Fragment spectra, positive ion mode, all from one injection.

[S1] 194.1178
strong (>30%): 135.0440 [C8H7O2+] 194.1173 [precursor]
medium (5-30%): 58.0659 [C3H8N+]
weak (<5%): 63.9992 73.9971 107.0494 [C7H7O+] 111.9684 128.1562 129.9794 168.9456 170.9911
-> Tentatively (4-carboxyphenyl)methyl-trimethylazanium, C[N+](C)(C)Cc1ccc(C(=O)O)cc1 (C11H16NO2, [M]+). (p = 0.58). RT 5.3 min.
Chance of each structure for C11H16NO2 [M]+: (4-carboxyphenyl)methyl-trimethylazanium, C[N+](C)(C)Cc1ccc(C(=O)O)cc1: 0.58 | (3-carboxyphenyl)methyl-trimethylazanium, C[N+](C)(C)Cc1cccc(C(=O)O)c1: 0.06 | other: 0.36

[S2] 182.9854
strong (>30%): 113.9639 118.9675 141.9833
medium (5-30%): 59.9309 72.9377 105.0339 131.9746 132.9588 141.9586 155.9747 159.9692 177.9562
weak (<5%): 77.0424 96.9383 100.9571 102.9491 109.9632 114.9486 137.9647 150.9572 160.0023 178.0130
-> Reads as inorganic or metal-containing ion. (p = 0.80). RT 5.2 min.

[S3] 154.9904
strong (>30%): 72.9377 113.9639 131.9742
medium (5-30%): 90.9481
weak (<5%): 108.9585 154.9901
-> Reads as inorganic or metal-containing ion. (p = 0.80). RT 5.1 min.

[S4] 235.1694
strong (>30%): 235.1690 [precursor]
medium (5-30%): 57.0706 [C4H9+] 179.1065 [C11H15O2+]
weak (<5%): 67.0548 [C5H7+] 77.0535 81.0706 [C6H9+] 95.0861 [C7H11+] 102.0552 133.8240 147.1174 [C11H15+] 154.9375 193.9424
-> Likely 3,5-Ditert-butyl-4-hydroxybenzaldehyde, CC(C)(C)c1cc(C=O)cc(C(C)(C)C)c1O (C15H22O2, [M+H]+). (p = 0.83). RT 5.3 min.
Chance of each structure for C15H22O2 [M+H]+: 3,5-Ditert-butyl-4-hydroxybenzaldehyde, CC(C)(C)c1cc(C=O)cc(C(C)(C)C)c1O: 0.83 | 3,5-Di-tert-butylsalicylaldehyde, CC(C)(C)c1cc(C=O)c(O)c(C(C)(C)C)c1: 0.06 | other: 0.11

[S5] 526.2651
strong (>30%): 141.0180 [C6H5O4+] 191.1063 [C12H15O2+] 205.1222 [C13H17O2+] 287.1999 [C19H27O2+] 463.2323 [C25H35O8+]
medium (5-30%): 77.0548 85.0291 [C4H5O2+] 159.0288 [C6H7O5+] 165.0912 [C10H13O2+] 175.0763 [C11H11O2+] 217.1218 [C14H17O2+] 245.1540 [C16H21O2+] 308.2141 349.1373 367.1381 [C18H23O8+]
weak (<5%): 61.0294 147.0060
-> C26H40NO10+; most likely C26H36O10 as [M+NH4]+. No structure assigned. Likely class: Prenol lipids. (p = 0.85). RT 4.4 min.

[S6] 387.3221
strong (>30%): 70.0658 [C4H8N+] 115.0868 [C5H11N2O+]
medium (5-30%): 116.0705 [C5H10NO2+] 351.3005 [C21H39N2O2+] 369.3080
weak (<5%): 77.0561 97.0765 126.1274 158.0802 308.2358 333.2904 370.2951 387.3224 [precursor]
-> [M+H]+ of C21H42N2O4; a weak lead is 3-hydroxyhexadecanoyl ornithine, CCCCCCCCCCCCCC(O)CC(=O)NC(CCCN)C(=O)O or something close to it. Likely class: Carboxylic acids and derivatives. (p = 0.56). RT 4.6 min.
Chance of each structure for C21H42N2O4 [M+H]+: 3-hydroxyhexadecanoyl ornithine, CCCCCCCCCCCCCC(O)CC(=O)NC(CCCN)C(=O)O: 0.56 | other: 0.44

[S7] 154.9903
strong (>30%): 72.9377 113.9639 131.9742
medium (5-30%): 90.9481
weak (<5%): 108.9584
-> Reads as inorganic or metal-containing ion. (p = 0.80). RT 4.6 min.

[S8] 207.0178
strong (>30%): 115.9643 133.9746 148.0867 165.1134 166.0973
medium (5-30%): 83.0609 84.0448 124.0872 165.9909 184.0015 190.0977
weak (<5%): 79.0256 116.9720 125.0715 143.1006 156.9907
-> Small ions: 84.0448 C4H6NO+, 83.0609 C4H7N2+. RT 4.9 min.

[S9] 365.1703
strong (>30%): 146.9817 [C2H5NaO4P+] 365.1695 [precursor]
medium (5-30%): 247.0704 [C8H17NaO5P+] 265.0808 [C8H19NaO6P+]
weak (<5%): 56.9724 70.0879 93.0113 164.9929 [C2H7NaO5P+] 203.0457 221.0543 [C6H15NaO5P+] 251.8695 252.2653
-> Likely bis(2-butoxyethyl) 2-hydroxyethyl phosphate, CCCCOCCOP(=O)(OCCO)OCCOCCCC (C14H31O7P, [M+Na]+). Likely class: Organic phosphoric acids and derivatives. (p = 0.73). RT 4.1 min.
Chance of each structure for C14H31O7P [M+Na]+: bis(2-butoxyethyl) 2-hydroxyethyl phosphate, CCCCOCCOP(=O)(OCCO)OCCOCCCC: 0.73 | other: 0.27

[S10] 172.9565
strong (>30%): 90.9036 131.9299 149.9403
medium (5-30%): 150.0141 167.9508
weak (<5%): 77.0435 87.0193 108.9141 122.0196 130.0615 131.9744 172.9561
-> Reads as inorganic or metal-containing ion. (p = 0.80). RT 4.9 min.

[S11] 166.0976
strong (>30%): 124.0870 [C6H10N3+] 142.9668 166.0973 [precursor]
medium (5-30%): 115.9643 125.0709 [C6H9N2O+]
weak (<5%): 83.9302 84.0448 84.9601 116.9722 133.9746
-> C8H12N3O+; most likely C8H11N3O as [M+H]+. No structure assigned. (p = 0.88). RT 4.1 min.
Chance of each structure for C8H11N3O [M+H]+: N-(2,5-dimethylpyrimidin-4-yl)acetamide, CC(=O)Nc1nc(C)ncc1C (in silico): 0.08 | N-(4,6-dimethylpyrimidin-2-yl)acetamide, CC(=O)Nc1nc(C)cc(C)n1: 0.04 | other: 0.88

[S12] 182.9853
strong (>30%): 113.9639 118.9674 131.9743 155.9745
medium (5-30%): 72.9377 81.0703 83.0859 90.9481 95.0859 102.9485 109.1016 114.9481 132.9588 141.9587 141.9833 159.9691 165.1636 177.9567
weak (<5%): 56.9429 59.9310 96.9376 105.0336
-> Reads as inorganic or metal-containing ion. (p = 0.80). RT 4.4 min.

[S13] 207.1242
strong (>30%): 115.9642 133.9747 148.0868 [C8H10N3+] 165.1133 [C8H13N4+] 166.0974 [C8H12N3O+] 207.1237 [precursor]
medium (5-30%): 83.0609 [C4H7N2+] 84.0450 [C4H6NO+] 116.9725 124.0869 [C6H10N3+] 165.9906 184.0013
weak (<5%): 66.0344 77.0499 107.0605 114.1412 125.0708 149.0230 156.9902 180.8546
-> Ion formula C10H15N4O+; adduct and structure open. (p = 0.95). RT 5.0 min.

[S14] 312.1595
strong (>30%): 112.0761 [C6H10NO+] 169.0646 [C12H9O+] 227.0700 [C14H11O3+]
medium (5-30%): 69.0705 [C5H9+] 77.0495 84.0812 [C5H10N+ tetrahydropyridinium (piperidine type)] 86.0968 [C5H12N+] 141.0698 [C11H9+] 197.0593 [C13H9O2+] 199.0751 [C13H11O2+] 308.2081 312.1592 [precursor]
weak (<5%): 61.9371 63.9784 115.8383 138.0918 [C8H12NO+] 150.8747 170.7898
-> Likely Piperettine, O=C(C=CC=CC=Cc1ccc2c(c1)OCO2)N1CCCCC1 (C19H21NO3, [M+H]+). Likely class: Benzodioxoles. (p = 0.70). RT 4.9 min.
Chance of each structure for C19H21NO3 [M+H]+: Piperettine, O=C(C=CC=CC=Cc1ccc2c(c1)OCO2)N1CCCCC1: 0.70 | other: 0.30

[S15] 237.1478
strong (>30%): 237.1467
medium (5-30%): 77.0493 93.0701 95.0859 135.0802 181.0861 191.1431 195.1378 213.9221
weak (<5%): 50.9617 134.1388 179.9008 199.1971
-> Candidate ion formulas, none certain: C14H21O3+, score 0.57. Assuming C14H21O3+: fragment formulas: 195.1378 C12H19O2+, 191.1431 C13H19O+, 181.0861 C10H13O3+, 135.0802 C9H11O+, 95.0859 C7H11+, 93.0701 C7H9+. Mass differences fit C2H2O to 195.1378, CH2O2 to 191.1431, C4H8 to 181.0861. RT 4.1 min.

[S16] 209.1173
strong (>30%): 153.0544 [C8H9O3+] 209.1170 [precursor]
medium (5-30%): 57.0705 [C4H9+] 135.0438 [C8H7O2+] 139.0387 [C7H7O3+] 150.0657
weak (<5%): 59.9332 117.9589 121.0285 [C7H5O2+] 165.0209
-> C12H17O3+; most likely C12H16O3 as [M+H]+. No structure assigned. (p = 0.72). RT 3.9 min.

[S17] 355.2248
strong (>30%): 55.0549 [C4H7+] 57.0706 [C4H9+] 101.0964 [C6H13O+] 199.0727 [C6H16O5P+]
medium (5-30%): 59.0498 [C3H7O+] 75.0266 77.0503 83.0861 [C6H11+] 93.0371 95.0164 97.9047 98.9844 [H4O4P+] 117.0729 131.0895 143.0103 [C2H8O5P+] 255.1353 [C10H24O5P+] 258.8587 267.8367 299.1636 308.2125 308.9007 314.2937
-> C16H36O6P+; most likely C16H35O6P as [M+H]+. No structure assigned. (p = 0.86). RT 5.4 min.
Chance of each structure for C16H35O6P [M+H]+: CCCCOCCOP(=O)(OCCCC)OCCOCCCC (in silico): 0.21 | other: 0.79

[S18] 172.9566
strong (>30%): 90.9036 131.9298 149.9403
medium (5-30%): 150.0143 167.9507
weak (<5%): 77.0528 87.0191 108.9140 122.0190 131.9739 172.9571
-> Reads as inorganic or metal-containing ion. (p = 0.80). RT 4.3 min.

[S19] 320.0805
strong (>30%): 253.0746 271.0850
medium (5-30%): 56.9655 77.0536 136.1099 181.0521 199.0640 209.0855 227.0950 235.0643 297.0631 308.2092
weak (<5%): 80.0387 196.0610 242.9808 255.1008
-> Reads as metal adduct ion. (p = 0.54). RT 3.9 min.

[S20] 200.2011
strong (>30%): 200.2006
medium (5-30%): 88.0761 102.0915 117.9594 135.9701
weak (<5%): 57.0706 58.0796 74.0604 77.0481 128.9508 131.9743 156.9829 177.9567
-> Ion formula C12H26NO+; adduct and structure open. RT 5.1 min.

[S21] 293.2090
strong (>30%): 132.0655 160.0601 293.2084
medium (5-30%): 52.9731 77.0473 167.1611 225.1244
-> Ion formula probably C16H30NaO3+. This ion alone may not settle the call. Much of the strong signal is not assigned to this ion. RT 5.3 min.

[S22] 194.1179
strong (>30%): 135.0440 [C8H7O2+] 194.1173 [precursor]
medium (5-30%): 58.0658 [C3H8N+] 111.9684
weak (<5%): 61.0405 77.0425 107.0494 [C7H7O+] 129.9789 167.1215 168.9467 170.9438 188.9247
-> Tentatively (4-carboxyphenyl)methyl-trimethylazanium, C[N+](C)(C)Cc1ccc(C(=O)O)cc1 (C11H16NO2, [M]+). (p = 0.57). RT 4.5 min.
Chance of each structure for C11H16NO2 [M]+: (4-carboxyphenyl)methyl-trimethylazanium, C[N+](C)(C)Cc1ccc(C(=O)O)cc1: 0.57 | (3-carboxyphenyl)methyl-trimethylazanium, C[N+](C)(C)Cc1cccc(C(=O)O)c1: 0.06 | other: 0.37

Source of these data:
Organism or sample type: Homo sapiens
Instrument: Q Exactive
Run details: material: blood plasma; clinical group: rheumatoid arthritis; time: visit T1; extract: methanol-water (1:1); treatment: anti-inflammatory diet; method: C18 reverse phase, ESI positive, Q Exactive
Study: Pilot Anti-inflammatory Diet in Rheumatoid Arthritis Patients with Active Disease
Tags: rheumatoid arthritis, diet
MassIVE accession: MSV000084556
